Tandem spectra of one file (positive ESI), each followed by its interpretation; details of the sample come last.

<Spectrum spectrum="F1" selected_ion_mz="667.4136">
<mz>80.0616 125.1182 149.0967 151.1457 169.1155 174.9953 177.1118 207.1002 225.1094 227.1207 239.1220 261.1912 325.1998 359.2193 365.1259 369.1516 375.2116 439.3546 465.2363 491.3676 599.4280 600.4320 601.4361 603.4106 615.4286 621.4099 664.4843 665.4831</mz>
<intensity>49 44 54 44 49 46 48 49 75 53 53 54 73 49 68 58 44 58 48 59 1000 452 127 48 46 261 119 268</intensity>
<annotation>"" "" "" "" "" "" "" "C12H15O3+" "C10H18NaO4+" "" "" "" "C18H29O5+" "" "" "" "C20H32NaO5+" "" "" "" "" "" "" "" "" "C37H58NaO6+ (loss of CH2O2)" "" ""</annotation>
</Spectrum>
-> Tentative composition C38H60NaO8+. This scan alone may not settle the call. Elutes at 9.7 min.

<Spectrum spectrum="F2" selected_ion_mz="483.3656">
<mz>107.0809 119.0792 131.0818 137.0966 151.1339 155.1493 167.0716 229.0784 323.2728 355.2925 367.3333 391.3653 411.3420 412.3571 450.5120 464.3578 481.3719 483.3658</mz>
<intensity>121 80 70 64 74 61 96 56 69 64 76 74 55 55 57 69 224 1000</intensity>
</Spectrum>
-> Tentative composition C28H51O6+. Another ion of the same compound would help confirm this. Elutes at 9.5 min.

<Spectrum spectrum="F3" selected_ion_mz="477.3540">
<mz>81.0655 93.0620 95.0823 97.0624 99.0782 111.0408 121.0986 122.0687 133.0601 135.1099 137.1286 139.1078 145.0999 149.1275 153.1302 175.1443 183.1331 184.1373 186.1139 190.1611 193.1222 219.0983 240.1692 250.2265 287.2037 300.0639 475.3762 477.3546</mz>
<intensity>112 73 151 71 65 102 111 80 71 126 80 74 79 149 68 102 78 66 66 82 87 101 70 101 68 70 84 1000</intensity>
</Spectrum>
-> Tentative composition C29H49O5+. This scan alone may not settle the call. Some main peaks are unassigned, so the spectrum may be mixed. Elutes at 9.6 min.

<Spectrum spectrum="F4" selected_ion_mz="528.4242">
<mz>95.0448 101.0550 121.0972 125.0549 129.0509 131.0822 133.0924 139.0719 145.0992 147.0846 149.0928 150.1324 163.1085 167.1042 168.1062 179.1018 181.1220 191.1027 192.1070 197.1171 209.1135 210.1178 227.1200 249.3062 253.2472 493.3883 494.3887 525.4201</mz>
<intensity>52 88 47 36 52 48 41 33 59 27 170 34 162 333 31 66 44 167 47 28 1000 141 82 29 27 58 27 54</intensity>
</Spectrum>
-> Tentative composition C30H58NO6+. This scan alone may not settle the call. Some main peaks are unassigned, so the spectrum may be mixed. Elutes at 9.9 min.

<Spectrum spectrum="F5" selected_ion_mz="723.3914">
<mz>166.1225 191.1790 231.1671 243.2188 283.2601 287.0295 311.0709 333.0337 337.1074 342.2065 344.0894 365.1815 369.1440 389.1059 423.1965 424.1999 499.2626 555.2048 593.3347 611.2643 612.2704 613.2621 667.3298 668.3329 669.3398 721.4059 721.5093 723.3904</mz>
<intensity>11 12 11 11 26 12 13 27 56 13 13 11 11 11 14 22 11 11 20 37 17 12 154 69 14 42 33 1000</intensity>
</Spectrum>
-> Neutral losses: C4H8 to 667.3298. By mass alone: 166.1225 C10H16NO+. Formula: undetermined. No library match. Elutes at 9.7 min.

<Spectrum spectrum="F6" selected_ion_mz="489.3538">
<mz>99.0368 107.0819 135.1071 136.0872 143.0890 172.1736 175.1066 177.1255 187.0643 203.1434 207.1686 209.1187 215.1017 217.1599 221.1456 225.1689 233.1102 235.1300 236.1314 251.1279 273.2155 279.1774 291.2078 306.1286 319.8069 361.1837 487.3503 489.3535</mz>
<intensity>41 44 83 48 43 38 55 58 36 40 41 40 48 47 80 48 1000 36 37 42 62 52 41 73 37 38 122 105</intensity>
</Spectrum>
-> Ion formula C28H50NaO5+; adduct and structure open. This scan alone may not settle the call. Some main peaks are unassigned, so the spectrum may be mixed. Elutes at 9.7 min.

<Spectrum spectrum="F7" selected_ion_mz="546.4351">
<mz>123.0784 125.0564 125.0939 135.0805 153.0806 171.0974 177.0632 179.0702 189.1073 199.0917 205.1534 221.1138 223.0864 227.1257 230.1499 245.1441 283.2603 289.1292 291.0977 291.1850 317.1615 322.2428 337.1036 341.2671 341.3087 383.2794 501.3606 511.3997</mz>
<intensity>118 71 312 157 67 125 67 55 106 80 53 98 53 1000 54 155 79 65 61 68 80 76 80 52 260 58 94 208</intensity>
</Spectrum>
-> Tentative composition C30H60NO7+. This scan alone may not settle the call. Elutes at 9.6 min.

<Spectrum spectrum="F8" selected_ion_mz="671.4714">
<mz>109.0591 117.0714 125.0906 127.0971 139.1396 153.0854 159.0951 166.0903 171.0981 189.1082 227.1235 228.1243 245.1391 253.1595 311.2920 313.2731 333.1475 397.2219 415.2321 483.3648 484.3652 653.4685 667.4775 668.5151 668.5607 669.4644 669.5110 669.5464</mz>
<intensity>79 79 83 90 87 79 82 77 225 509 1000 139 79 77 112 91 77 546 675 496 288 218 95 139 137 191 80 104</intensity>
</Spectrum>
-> Ion formula C37H67O10+; adduct and structure open. This scan alone may not settle the call. Elutes at 9.5 min.

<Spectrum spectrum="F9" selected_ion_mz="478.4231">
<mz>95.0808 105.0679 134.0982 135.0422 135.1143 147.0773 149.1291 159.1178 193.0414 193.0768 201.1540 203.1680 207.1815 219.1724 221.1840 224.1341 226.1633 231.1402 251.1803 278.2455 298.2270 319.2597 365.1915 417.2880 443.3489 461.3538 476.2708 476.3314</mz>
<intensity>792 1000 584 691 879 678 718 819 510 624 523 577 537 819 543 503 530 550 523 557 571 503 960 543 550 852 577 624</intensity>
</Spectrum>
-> Tentative composition C30H56NO3+. This scan alone may not settle the call. Elutes at 9.6 min.

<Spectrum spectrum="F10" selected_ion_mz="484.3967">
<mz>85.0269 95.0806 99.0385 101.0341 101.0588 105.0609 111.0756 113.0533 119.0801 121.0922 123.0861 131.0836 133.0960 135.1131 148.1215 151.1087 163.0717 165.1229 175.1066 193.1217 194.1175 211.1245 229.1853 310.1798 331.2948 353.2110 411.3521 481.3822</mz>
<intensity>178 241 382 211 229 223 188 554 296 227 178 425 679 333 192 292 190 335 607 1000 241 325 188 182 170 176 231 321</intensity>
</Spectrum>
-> Tentative composition C28H54NO5+. This scan alone may not settle the call. Elutes at 9.7 min.

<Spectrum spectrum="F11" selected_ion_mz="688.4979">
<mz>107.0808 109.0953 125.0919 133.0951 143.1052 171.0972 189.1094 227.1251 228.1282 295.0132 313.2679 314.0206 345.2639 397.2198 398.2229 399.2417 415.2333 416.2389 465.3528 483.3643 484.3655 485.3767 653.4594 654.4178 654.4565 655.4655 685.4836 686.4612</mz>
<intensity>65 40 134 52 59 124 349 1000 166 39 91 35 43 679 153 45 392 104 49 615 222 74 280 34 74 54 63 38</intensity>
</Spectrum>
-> Ion formula C37H70NO10+; adduct and structure open. Some main peaks are unassigned, so the spectrum may be mixed. Elutes at 9.5 min.

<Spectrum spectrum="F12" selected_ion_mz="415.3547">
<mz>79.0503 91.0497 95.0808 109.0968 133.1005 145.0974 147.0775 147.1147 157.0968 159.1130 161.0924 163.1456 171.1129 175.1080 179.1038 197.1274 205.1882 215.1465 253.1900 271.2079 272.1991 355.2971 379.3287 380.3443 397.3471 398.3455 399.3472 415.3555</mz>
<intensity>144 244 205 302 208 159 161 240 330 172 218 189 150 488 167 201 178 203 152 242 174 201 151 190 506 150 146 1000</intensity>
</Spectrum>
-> Ion formula C28H47O2+; adduct and structure open. Some main peaks are unassigned, so the spectrum may be mixed. Elutes at 9.8 min.

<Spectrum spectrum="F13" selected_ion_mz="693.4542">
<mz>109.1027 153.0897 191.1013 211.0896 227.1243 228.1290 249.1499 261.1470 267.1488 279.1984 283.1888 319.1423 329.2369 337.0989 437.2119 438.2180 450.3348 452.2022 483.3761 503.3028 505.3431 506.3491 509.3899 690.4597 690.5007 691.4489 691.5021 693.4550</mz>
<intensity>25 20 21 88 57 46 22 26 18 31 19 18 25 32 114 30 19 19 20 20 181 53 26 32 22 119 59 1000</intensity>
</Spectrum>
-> Ion formula C37H66NaO10+; adduct and structure open. This scan alone may not settle the call. Elutes at 9.5 min.

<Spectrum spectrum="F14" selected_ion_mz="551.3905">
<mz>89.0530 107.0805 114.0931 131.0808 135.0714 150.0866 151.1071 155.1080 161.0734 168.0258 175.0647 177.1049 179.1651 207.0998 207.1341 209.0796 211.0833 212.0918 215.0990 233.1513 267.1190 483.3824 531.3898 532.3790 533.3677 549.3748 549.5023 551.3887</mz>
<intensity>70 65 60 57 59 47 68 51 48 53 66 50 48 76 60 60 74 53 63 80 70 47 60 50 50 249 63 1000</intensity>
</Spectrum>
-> Tentative composition C30H56NaO7+. Another ion of the same compound would help confirm this. Elutes at 9.6 min.

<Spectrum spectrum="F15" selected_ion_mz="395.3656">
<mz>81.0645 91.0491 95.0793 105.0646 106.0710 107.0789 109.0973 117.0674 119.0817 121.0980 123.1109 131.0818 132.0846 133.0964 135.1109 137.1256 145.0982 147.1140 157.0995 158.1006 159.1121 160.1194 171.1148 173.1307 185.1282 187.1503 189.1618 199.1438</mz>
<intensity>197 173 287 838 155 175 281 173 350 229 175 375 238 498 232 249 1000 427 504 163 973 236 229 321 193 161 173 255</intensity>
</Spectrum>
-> Tentative composition C29H47+. Some main peaks are unassigned, so the spectrum may be mixed. Elutes at 9.8 min.

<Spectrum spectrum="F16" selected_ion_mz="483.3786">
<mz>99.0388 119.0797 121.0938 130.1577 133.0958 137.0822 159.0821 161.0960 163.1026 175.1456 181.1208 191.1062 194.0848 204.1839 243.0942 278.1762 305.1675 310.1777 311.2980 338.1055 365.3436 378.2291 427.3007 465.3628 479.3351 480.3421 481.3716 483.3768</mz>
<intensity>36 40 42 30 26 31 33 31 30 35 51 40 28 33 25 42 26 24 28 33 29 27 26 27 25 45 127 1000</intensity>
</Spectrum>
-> Tentative composition C30H52NaO3+. This scan alone may not settle the call. Elutes at 9.6 min.

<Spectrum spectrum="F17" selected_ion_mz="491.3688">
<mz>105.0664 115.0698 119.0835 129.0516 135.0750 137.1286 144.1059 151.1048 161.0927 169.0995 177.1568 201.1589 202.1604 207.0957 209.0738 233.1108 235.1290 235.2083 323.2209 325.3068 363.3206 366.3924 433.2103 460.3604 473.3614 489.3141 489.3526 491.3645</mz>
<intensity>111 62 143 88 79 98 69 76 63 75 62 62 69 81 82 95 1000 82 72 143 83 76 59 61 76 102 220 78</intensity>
<annotation>"" "" "" "C4H10NaO3+" "" "" "" "" "C9H14NaO+" "" "" "" "" "" "" "" "C12H20NaO3+" "" "C19H31O4+" "" "C22H44NaO2+" "" "" "" "" "" "" "C28H52NaO5+ (precursor)"</annotation>
</Spectrum>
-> Tentative composition C28H52NaO5+. Elutes at 9.9 min.

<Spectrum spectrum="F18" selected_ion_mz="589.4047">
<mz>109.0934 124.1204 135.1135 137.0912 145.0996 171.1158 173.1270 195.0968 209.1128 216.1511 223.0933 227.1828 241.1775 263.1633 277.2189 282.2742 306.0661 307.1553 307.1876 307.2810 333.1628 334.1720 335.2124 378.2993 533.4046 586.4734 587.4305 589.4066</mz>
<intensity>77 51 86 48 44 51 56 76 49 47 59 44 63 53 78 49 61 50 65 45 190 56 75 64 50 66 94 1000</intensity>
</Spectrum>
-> Tentative composition C35H57O7+. This scan alone may not settle the call. Elutes at 9.8 min.

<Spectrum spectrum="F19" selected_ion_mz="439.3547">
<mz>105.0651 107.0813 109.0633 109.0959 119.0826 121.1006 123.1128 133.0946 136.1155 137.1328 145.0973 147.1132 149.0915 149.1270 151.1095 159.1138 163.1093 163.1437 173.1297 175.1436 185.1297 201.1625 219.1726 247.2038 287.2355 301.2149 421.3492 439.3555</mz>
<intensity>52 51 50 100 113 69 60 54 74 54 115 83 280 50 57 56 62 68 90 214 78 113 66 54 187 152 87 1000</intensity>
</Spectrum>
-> Ion formula C30H47O2+; adduct and structure open. Elutes at 9.6 min.

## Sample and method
Organism: Homo sapiens
Mass spectrometer: maXis
Study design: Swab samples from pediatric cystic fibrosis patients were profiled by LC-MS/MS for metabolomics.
Clinical group: pediatric cystic fibrosis
Method: maXis LC-MS/MS
Project: Pediatric CF samples
Tags: Cystic fibrosis, pediatric
